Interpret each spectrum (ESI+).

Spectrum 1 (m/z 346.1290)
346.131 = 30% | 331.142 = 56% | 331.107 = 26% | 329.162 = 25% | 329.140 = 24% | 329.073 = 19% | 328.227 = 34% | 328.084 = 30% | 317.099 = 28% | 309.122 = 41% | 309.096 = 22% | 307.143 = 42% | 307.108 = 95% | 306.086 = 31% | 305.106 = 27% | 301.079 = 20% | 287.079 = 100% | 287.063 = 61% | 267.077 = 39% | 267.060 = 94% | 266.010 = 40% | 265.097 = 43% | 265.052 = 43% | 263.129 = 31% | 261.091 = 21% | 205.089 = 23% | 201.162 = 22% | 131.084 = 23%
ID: Tentative composition C18H20NO6+. This scan alone may not settle the call. Some main peaks are unassigned, so the spectrum may be mixed. Elutes at 4.4 min.

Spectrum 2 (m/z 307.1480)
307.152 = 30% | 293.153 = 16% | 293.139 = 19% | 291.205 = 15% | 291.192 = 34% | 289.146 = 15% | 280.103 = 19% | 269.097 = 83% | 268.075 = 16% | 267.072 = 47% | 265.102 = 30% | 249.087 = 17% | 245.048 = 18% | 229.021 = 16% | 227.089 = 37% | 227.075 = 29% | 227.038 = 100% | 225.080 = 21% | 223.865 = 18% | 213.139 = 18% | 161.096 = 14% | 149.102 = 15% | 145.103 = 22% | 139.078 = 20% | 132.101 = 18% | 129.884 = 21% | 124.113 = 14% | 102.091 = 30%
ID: Mass differences fit C3H6 to 265.102. Small ions: 124.113 C8H14N+. Formula: undetermined. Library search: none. Elutes at 4.4 min.

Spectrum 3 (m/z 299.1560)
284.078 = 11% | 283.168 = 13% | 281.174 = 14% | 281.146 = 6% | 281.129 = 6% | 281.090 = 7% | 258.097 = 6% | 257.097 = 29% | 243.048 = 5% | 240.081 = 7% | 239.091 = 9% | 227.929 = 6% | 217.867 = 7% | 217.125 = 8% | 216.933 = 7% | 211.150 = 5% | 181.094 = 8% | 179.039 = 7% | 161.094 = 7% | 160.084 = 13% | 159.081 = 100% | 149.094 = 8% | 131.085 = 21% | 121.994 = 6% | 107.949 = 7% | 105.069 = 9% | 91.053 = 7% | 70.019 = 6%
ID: Ranked ion formulas (unconfirmed): C18H20FN2O+ 0.22. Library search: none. Elutes at 4.4 min.

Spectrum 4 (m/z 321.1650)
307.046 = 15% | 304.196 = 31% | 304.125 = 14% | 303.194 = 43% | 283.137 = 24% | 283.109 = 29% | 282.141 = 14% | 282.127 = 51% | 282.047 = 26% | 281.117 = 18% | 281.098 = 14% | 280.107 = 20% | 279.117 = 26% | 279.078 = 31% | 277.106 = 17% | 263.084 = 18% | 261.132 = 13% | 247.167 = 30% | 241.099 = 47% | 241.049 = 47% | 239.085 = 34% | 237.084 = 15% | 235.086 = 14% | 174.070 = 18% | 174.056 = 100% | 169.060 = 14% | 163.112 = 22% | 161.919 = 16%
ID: Mass differences fit C3H6 to 279.117. Small ions: 163.112 C11H15O+. Formula: undetermined. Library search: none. Elutes at 4.4 min.

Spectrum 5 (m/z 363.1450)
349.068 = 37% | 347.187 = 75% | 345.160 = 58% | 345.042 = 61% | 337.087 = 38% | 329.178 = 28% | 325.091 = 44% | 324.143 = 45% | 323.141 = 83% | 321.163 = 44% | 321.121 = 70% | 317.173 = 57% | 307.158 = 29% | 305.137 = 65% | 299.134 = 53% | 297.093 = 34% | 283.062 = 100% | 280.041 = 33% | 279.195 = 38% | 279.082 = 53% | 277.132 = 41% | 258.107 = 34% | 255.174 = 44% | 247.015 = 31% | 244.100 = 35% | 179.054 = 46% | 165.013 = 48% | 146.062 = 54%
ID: Tentative composition C19H23O7+. This spectrum alone may not be enough to confirm it. Some main peaks are unassigned, so the spectrum may be mixed. Elutes at 4.4 min.

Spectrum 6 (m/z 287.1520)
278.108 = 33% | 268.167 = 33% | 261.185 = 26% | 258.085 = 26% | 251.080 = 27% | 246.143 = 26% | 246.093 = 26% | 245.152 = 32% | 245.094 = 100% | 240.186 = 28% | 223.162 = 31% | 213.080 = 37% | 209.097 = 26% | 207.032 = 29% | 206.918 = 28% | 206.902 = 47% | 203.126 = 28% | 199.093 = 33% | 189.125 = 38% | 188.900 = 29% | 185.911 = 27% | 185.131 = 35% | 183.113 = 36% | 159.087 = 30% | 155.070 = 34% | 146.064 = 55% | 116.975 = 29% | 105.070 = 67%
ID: Small ions: 105.070 C8H9+. Formula: undetermined. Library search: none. Elutes at 4.4 min.

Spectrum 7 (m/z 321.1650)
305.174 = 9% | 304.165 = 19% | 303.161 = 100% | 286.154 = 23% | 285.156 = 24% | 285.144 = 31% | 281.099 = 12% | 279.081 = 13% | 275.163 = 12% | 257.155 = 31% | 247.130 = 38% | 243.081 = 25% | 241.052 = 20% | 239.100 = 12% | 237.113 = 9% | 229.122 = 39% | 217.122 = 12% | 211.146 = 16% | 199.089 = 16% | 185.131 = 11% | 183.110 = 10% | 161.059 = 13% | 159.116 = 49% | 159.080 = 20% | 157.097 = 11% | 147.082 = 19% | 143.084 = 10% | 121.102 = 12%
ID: Mass differences fit 2 H2O to 285.144. Formula: undetermined. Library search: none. Elutes at 4.4 min.

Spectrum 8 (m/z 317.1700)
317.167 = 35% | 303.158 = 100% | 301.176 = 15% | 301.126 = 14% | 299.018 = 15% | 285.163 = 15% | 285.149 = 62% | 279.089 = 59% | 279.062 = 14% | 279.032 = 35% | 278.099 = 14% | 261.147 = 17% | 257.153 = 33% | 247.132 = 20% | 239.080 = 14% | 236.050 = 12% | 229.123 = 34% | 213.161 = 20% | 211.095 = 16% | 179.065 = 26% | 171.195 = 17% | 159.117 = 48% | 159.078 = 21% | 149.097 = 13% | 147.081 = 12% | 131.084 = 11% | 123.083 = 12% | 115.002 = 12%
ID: Small ions: 159.117 C12H15+. Formula: undetermined. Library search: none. Elutes at 4.4 min.

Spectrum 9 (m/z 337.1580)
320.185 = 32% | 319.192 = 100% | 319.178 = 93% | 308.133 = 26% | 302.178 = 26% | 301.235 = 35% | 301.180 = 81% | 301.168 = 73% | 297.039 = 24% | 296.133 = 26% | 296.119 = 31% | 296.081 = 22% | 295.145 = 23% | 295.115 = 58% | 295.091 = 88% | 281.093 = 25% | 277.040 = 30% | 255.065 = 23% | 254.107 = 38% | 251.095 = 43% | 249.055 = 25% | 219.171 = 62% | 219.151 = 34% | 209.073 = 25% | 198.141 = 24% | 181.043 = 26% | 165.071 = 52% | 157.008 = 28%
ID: Mass differences fit HCl to 301.180. Small ions: 165.071 C13H9+. Formula: undetermined. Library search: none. Elutes at 4.5 min.

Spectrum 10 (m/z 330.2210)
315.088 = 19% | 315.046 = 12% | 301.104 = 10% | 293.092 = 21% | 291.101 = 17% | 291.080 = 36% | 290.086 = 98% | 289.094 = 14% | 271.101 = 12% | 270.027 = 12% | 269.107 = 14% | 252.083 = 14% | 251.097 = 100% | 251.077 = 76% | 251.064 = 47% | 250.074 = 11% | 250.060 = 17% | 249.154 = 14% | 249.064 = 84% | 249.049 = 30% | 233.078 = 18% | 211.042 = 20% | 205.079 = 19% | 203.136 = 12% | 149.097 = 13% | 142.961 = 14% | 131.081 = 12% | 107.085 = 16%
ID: Small ions: 131.081 C5H11N2O2+, 107.085 C8H11+. Formula: undetermined. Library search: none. Elutes at 4.5 min.

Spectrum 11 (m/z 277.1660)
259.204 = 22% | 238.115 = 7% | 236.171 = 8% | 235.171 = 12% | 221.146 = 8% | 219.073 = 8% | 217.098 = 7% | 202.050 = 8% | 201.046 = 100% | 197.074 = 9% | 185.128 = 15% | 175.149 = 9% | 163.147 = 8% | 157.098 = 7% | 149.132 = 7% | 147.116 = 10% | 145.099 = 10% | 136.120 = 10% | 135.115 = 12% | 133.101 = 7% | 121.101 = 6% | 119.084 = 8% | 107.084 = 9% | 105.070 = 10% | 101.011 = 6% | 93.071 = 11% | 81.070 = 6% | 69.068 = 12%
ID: Small ions: 157.098 C7H13N2O2+, 149.132 C11H17+, 133.101 C10H13+, 105.070 C8H9+, 81.070 C6H9+. Formula: undetermined. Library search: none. Elutes at 4.5 min.

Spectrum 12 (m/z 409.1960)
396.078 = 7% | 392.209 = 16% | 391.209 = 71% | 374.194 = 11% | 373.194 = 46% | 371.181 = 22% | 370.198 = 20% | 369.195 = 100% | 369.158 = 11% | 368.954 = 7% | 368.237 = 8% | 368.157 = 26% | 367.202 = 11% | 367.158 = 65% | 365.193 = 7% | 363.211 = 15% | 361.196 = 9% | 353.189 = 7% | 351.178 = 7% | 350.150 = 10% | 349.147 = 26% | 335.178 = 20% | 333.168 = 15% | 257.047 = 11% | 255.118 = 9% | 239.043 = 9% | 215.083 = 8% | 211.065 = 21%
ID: Reads as calcium adduct ion (CaC18H33N4O2S+). Elutes at 4.5 min.

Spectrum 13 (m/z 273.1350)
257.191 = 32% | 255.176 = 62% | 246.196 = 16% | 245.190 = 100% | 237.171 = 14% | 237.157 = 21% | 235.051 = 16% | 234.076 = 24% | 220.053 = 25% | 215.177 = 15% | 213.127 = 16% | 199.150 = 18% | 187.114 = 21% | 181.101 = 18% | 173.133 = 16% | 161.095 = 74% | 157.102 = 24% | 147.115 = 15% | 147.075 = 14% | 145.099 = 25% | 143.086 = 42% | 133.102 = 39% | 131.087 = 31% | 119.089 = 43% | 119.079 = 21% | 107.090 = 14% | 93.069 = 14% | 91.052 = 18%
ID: Small ions: 133.102 C10H13+, 93.069 C7H9+. Formula: undetermined. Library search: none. Elutes at 4.6 min.

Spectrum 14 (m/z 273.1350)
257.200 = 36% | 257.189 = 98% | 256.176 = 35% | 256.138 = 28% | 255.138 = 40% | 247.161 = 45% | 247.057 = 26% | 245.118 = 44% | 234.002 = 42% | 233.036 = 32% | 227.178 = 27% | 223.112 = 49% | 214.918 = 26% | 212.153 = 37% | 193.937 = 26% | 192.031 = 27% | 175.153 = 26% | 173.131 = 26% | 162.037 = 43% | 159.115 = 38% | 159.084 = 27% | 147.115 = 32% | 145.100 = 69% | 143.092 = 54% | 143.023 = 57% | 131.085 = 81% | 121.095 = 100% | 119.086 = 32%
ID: Small ions: 131.085 C10H11+, 119.086 C9H11+. Formula: undetermined. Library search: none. Elutes at 4.6 min.

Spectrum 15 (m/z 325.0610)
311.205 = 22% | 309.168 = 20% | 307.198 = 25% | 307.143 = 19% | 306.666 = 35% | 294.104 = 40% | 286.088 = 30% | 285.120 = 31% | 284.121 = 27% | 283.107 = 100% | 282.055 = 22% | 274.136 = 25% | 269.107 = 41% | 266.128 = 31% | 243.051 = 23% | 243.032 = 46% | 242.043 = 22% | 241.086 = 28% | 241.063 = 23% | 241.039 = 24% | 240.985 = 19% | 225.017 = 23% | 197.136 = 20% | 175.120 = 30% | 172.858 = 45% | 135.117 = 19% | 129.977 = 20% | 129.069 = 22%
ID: Mass differences fit HNCO to 282.055. Formula: undetermined. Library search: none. Elutes at 4.6 min.

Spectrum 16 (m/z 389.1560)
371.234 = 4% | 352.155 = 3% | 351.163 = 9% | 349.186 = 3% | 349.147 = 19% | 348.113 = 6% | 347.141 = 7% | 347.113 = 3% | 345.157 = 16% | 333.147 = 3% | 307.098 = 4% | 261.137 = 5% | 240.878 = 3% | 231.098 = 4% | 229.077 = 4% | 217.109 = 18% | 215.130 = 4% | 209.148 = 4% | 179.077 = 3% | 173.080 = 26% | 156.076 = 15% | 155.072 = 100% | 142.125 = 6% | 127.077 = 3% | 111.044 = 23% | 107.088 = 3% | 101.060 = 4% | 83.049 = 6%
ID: Small ions: 111.044 C6H7O2+, 83.049 C5H7O+. Formula: undetermined. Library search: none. Elutes at 4.6 min.

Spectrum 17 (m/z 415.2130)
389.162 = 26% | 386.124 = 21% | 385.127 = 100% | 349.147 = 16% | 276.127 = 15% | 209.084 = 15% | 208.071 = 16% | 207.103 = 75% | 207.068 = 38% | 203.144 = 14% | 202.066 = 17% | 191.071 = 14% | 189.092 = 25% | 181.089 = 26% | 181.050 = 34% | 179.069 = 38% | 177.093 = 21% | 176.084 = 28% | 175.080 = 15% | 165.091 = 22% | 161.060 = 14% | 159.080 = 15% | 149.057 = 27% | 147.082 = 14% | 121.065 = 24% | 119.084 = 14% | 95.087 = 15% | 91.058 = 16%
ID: Tentative composition C24H31O6+. This scan alone may not settle the call. Elutes at 4.7 min.

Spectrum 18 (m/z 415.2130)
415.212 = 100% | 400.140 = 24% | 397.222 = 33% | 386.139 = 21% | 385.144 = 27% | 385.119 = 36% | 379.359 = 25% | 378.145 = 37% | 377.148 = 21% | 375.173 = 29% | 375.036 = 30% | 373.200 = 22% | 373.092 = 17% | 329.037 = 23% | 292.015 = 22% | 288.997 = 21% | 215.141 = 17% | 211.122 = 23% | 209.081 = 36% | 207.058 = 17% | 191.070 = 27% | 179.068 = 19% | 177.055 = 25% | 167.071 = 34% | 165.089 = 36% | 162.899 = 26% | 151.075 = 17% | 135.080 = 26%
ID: Tentative composition C24H31O6+. This scan alone may not settle the call. Elutes at 4.7 min.

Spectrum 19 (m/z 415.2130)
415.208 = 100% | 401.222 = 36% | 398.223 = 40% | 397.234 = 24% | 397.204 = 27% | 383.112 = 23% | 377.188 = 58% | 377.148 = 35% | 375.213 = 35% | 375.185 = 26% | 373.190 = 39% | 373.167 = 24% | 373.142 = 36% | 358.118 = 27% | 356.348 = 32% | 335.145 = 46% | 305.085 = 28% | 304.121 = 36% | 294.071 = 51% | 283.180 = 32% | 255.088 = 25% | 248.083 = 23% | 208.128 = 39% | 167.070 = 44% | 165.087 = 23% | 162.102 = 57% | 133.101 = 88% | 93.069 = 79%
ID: Mass differences fit C3H6 to 373.167. Small ions: 133.101 C10H13+. Formula: undetermined. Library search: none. Elutes at 4.7 min.

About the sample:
Organism: Lecanicillium psalliotae
MS platform: Xevo TQ MS
Study design: Pure cultures of the hyperparasitic fungus Lecanicillium psalliotae were grown on different solid substrates (oats, brown rice, white rice, coffee) to compare their metabolite profiles. Runs include blanks and a pooled QC.
This injection: medium: brown rice; strain: H35
Dataset: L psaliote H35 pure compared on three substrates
Keywords: Hyperparasite fungi
